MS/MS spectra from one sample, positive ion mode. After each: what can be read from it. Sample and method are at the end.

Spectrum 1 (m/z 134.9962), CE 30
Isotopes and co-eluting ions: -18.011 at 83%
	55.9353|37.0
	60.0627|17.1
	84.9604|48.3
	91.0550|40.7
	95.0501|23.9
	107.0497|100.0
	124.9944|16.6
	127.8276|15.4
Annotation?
No confident formula. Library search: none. Observed at 0.1 min.

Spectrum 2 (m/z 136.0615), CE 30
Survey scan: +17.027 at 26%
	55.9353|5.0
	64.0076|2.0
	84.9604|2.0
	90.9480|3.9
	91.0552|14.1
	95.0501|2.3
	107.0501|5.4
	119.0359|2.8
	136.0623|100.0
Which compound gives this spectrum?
Ion formula probably C5H6N5+. Observed at 0.2 min.

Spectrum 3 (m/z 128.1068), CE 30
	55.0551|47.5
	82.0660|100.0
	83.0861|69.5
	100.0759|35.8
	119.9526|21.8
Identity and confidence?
Likely formula C7H13NO ([M+H]+, ion C7H14NO+). Observed at 0.2 min.
Peak formulas, by exact mass: m/z 100.0759 C5H10NO+ loss of C2H4; m/z 83.0861 C6H11+ loss of CH3NO; m/z 82.0660 C5H8N+ loss of C2H6O; m/z 55.0551 C4H7+ loss of C3H7NO
Chance of each structure for C7H13NO [M+H]+: N-Cyclohexylformamide, O=CNC1CCCCC1 (0.23); none of these (0.77)

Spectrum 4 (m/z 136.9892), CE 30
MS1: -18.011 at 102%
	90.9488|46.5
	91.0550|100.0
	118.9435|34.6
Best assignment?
Likely inorganic or metal-containing ion. This scan alone may not settle the call. Observed at 0.1 min.

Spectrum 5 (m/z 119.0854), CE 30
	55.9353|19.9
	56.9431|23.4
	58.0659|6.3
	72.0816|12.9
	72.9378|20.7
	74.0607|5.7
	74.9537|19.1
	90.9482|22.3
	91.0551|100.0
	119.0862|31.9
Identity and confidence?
Ion formula C9H11+; adduct and structure open. Possibly formed in the source. The spectrum may be mixed. Observed at 0.1 min.

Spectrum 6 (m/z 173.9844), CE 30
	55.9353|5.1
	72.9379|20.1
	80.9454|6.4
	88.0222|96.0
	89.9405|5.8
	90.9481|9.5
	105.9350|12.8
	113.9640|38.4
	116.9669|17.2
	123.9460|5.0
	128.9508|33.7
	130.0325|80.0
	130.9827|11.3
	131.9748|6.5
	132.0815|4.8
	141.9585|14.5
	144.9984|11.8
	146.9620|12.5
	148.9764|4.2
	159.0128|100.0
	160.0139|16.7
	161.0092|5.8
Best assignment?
Likely inorganic or metal-containing ion. Observed at 0.2 min.

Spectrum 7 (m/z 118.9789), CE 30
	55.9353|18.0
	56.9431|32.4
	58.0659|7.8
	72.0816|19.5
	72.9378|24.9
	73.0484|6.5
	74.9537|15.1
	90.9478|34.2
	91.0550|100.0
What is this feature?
Likely inorganic or metal-containing ion. Observed at 0.1 min.

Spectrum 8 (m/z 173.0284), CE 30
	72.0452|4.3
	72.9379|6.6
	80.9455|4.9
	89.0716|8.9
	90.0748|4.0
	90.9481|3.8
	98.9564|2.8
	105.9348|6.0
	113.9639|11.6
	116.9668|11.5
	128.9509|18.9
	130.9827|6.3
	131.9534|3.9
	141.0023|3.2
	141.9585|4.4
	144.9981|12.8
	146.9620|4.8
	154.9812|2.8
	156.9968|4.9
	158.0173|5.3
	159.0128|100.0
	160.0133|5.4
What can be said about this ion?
Likely inorganic or metal-containing ion. Observed at 0.1 min.

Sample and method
Organism: Homo sapiens
Instrument: Agilent 6545 QTOF
Run details: extract: 80% methanol; material: breast cancer cells; genotype: control (empty vector); strain: MDA-MB-231; chromatography: Reversed phase; Agilent InfityLab Poroshell 120 SB-C18 (100 x 2.1mm, 2.7um)
Dataset: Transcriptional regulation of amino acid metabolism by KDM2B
